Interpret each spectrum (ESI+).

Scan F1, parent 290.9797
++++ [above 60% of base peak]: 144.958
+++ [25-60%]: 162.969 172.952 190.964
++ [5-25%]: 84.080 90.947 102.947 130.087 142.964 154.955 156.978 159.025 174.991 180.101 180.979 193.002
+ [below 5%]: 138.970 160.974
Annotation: Likely inorganic or metal-containing ion. Eluted at 24 s.

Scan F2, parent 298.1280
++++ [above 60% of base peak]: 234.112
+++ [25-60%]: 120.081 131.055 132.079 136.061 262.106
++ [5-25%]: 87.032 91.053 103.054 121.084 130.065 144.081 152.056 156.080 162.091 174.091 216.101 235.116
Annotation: Likely formula C14H19NO6 ([M+H]+, ion C14H20NO6+). Eluted at 48 s.
Peaks: m/z 262.106 C14H16NO4+ (loss of 2 H2O); m/z 234.112 C13H16NO3+ (loss of CH2O2 + H2O); m/z 216.101 C13H14NO2+ (loss of CH6O4); m/z 174.091 C11H12NO+; m/z 162.091 C10H12NO+; m/z 156.080 C11H10N+; m/z 144.081 C10H10N+; m/z 136.061 C4H10NO4+; m/z 132.079 C9H10N+; m/z 130.065 C9H8N+; m/z 120.081 C8H10N+; m/z 103.054 C8H7+; m/z 91.053 C7H7+
Ranked candidates for C14H19NO6 [M+H]+: O=C(O)C(Cc1ccccc1)NCC1(O)OCC(O)C1O (0.38); O=CC(O)C(O)C(O)CNC(Cc1ccccc1)C(=O)O (in silico) (0.03); other (0.59)

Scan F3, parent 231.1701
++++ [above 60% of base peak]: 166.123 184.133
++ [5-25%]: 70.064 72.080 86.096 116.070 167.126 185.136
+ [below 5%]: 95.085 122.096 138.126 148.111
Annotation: Likely formula C11H22N2O3 ([M+H]+, ion C11H23N2O3+). Likely class: Carboxylic acids and derivatives. This scan alone may not settle the call. Eluted at 69 s.
Peaks: m/z 184.133 C10H18NO2+ (loss of CH5NO); m/z 166.123 C10H16NO+ (loss of CH7NO2); m/z 122.096 C8H12N+; m/z 116.070 C5H10NO2+; m/z 95.085 C7H11+; m/z 86.096 C5H12N+; m/z 72.080 C4H10N+; m/z 70.064 C4H8N+
Ranked candidates for C11H22N2O3 [M+H]+: H-Ile-Val-OH, CCC(C)C(N)C(=O)NC(C(=O)O)C(C)C (0.09); Leucylvaline, CC(C)CC(N)C(=O)NC(C(=O)O)C(C)C (0.07); other (0.84)

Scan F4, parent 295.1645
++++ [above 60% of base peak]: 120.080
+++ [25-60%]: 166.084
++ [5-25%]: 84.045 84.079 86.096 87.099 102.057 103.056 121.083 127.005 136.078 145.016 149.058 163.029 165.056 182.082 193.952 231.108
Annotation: Low-mass fragments fit 120.080 C8H10N+, 86.096 C5H12N+, 84.045 C4H6NO+. Often a marker: 120.080 (phenylalanine immonium), 86.096 (leucine or isoleucine immonium), 84.045 (glutamate or glutamine fragment); isomers are possible. Eluted at 82 s.

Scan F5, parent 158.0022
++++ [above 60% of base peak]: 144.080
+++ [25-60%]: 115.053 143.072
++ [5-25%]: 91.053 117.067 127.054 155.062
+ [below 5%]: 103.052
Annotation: No confident match or formula. Eluted at 91 s.

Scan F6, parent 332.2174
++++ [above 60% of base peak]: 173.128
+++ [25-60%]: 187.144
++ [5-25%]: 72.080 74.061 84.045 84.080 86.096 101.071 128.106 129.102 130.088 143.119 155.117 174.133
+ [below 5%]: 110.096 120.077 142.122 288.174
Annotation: Likely formula C15H29N3O5 ([M+H]+, ion C15H30N3O5+). Likely class: Carboxylic acids and derivatives. Eluted at 162 s.
Peaks: m/z 187.144 C9H19N2O2+; m/z 173.128 C8H17N2O2+; m/z 155.117 C8H15N2O+; m/z 142.122 C8H16NO+; m/z 129.102 C6H13N2O+; m/z 128.106 C7H14NO+; m/z 120.077 C3H10N3O2+; m/z 101.071 C4H9N2O+; m/z 86.096 C5H12N+; m/z 84.080 C5H10N+; m/z 84.045 C4H6NO+; m/z 74.061 C3H8NO+; m/z 72.080 C4H10N+
Ranked candidates for C15H29N3O5 [M+H]+: Thr-Val-Ile, CCC(C)C(NC(=O)C(NC(=O)C(N)C(C)O)C(C)C)C(=O)O (0.19); Thr-Val-Leu, CC(C)CC(NC(=O)C(NC(=O)C(N)C(C)O)C(C)C)C(=O)O (0.17); other (0.64)

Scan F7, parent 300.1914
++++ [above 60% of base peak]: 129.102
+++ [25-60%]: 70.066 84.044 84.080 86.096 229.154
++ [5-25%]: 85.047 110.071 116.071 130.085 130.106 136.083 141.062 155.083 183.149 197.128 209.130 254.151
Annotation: Tentative composition C14H26N3O4+. Another ion of the same compound would help confirm this. Eluted at 173 s.
Peaks: m/z 229.154 C11H21N2O3+ (loss of C3H5NO); m/z 197.128 C10H17N2O2+; m/z 183.149 C10H19N2O+; m/z 130.085 C6H12NO2+; m/z 129.102 C6H13N2O+; m/z 116.071 C5H10NO2+; m/z 110.071 C5H8N3+; m/z 86.096 C5H12N+; m/z 84.080 C5H10N+; m/z 84.044 C4H6NO+; m/z 70.066 C4H8N+

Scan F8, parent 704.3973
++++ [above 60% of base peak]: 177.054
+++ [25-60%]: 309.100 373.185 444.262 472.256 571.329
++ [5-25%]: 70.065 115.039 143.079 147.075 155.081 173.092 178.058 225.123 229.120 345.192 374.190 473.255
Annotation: Tentative composition C34H54N7O9+. The call may need more than this one scan. Eluted at 173 s.
Peaks: m/z 571.329 C25H45N7O8+•; m/z 444.262 C25H36N2O5+•; m/z 345.192 C18H25N4O3+; m/z 225.123 C11H17N2O3+; m/z 177.054 C10H9O3+; m/z 173.092 C7H13N2O3+; m/z 155.081 C7H11N2O2+; m/z 115.039 C5H7O3+; m/z 70.065 C4H8N+
Ranked candidates for C34H53N7O9 [M+H]+: CC(C)CC(N)C(=O)N1CCCC1C(=O)NC(Cc1ccccc1)C(=O)NC(CO)C(=O)NC(CCC(N)=O)C(=O)NC(CC(C)C)C(=O)O (0.30); other (0.70)

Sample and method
Organism: Acinonyx jubatus
Instrument: maXis
Sample: health: healthy; treatment: original diet (Special Beef); material: feces; method: C18 positive ESI maXis
Dataset: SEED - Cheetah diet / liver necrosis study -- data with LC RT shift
